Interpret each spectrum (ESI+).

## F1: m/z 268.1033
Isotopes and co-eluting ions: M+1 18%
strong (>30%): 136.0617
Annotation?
Tentatively Adenosine, Nc1ncnc2c1ncn2C1OC(CO)C(O)C1O (C10H13N5O4, [M+H]+). Class: Purine nucleosides. Estimated probability 0.64. Retention 22.8 min. CE 30.
Possible structures for C10H13N5O4 [M+H]+ (probability): Adenosine, Nc1ncnc2c1ncn2C1OC(CO)C(O)C1O 0.64; something else 0.36
Peaks: 136.0617 = C5H6N5+

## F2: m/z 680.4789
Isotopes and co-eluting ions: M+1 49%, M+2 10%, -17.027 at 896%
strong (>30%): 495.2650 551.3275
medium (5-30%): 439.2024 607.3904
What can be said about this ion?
[M+NH4]+ of C42H63O4P; a weak lead is Tris(2,4-di-tert-butylphenyl)phosphate, CC(C)(C)c1ccc(OP(=O)(Oc2ccc(C(C)(C)C)cc2C(C)(C)C)Oc2ccc(C(C)(C)C)cc2C(C)(C)C)c(C(C)(C)C)c1 or something close to it. Class: Organic phosphoric acids and derivatives. Estimated probability 0.63. Retention 22.8 min. CE 30.
Possible structures for C42H63O4P [M+NH4]+ (probability): Tris(2,4-di-tert-butylphenyl)phosphate, CC(C)(C)c1ccc(OP(=O)(Oc2ccc(C(C)(C)C)cc2C(C)(C)C)Oc2ccc(C(C)(C)C)cc2C(C)(C)C)c(C(C)(C)C)c1 0.32; something else 0.68
Peaks: 607.3904 = C38H56O4P+; 551.3275 = C34H48O4P+; 495.2650 = C30H40O4P+; 439.2024 = C26H32O4P+

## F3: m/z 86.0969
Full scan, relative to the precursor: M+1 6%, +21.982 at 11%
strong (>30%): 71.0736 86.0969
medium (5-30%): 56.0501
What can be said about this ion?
Tentative composition C5H12N+. Estimated probability 0.84. Retention 22.8 min. CE 30.
Possible structures (probability): n,n,n-trimethylethenaminium, C=C[N+](C)(C)C as [M]+ 0.17; diethyl(methanidylidene)azanium, [CH-]=[N+](CC)CC as [M+H]+ 0.07; N-ethenyl-N-methylethanamine, C=CN(C)CC as [M+H]+ 0.03; something else 0.73
Peaks: 86.0969 = C5H12N+ (precursor); 56.0501 = C3H6N+

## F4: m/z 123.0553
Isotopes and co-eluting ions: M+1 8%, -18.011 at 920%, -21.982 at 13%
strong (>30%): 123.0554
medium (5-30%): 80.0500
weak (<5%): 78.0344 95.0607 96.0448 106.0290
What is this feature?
[M+H]+ of C6H6N2O, probably Nicotinamide, NC(=O)c1cccnc1. Class: Pyridines and derivatives. Estimated probability 0.73. Retention 22.8 min. CE 30.
Possible structures for C6H6N2O [M+H]+ (probability): Nicotinamide, NC(=O)c1cccnc1 0.73; something else 0.27
Peaks: 123.0554 = C6H7N2O+ (precursor); 106.0290 = C6H4NO+; 96.0448 = C5H6NO+; 95.0607 = C5H7N2+; 80.0500 = C5H6N+; 78.0344 = C5H4N+

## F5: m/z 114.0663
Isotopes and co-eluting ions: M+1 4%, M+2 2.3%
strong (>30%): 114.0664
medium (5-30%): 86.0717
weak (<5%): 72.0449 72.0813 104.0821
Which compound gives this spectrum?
Likely Creatinine, CN1CC(=O)NC1=N or a close isomer (C4H7N3O, [M+H]+). Estimated probability 0.71. Retention 22.8 min. CE 30.
Possible structures (probability): Creatinine, CN1CC(=O)NC1=N as [M+H]+ 0.36; Creatine, CN(CC(=O)O)C(=N)N as [M+H-H2O]+ 0.05; something else 0.59
Peaks: 114.0664 = C4H8N3O+ (precursor); 86.0717 = C3H8N3+; 72.0449 = C3H6NO+

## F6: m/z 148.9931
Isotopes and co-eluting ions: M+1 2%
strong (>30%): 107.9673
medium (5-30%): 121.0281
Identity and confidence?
Likely inorganic or metal-containing ion. This scan alone may not settle the call. Estimated probability 0.78. Retention 22.8 min. CE 30.

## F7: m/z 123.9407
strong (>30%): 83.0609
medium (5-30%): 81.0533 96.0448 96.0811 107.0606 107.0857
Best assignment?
No confident formula. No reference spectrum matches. Retention 22.8 min. CE 30.

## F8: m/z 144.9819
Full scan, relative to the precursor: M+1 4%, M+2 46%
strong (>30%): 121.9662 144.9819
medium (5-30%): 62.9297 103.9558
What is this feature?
Likely inorganic or metal-containing ion. Estimated probability 0.80. Retention 22.8 min. CE 30.

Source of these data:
Source: Mus musculus
Mass spectrometer: Thermo Q Exactive HF-X Orbitrap
Sample: method: HILIC positive mode; material: Liver; extract: acetonitrile/methanol/water 4/4/2; genotype: wild type; treatment: fed (control); chromatography: HILIC; Merck ZIC-HILIC (2.1x100 mm, 3.5 μm)
Dataset: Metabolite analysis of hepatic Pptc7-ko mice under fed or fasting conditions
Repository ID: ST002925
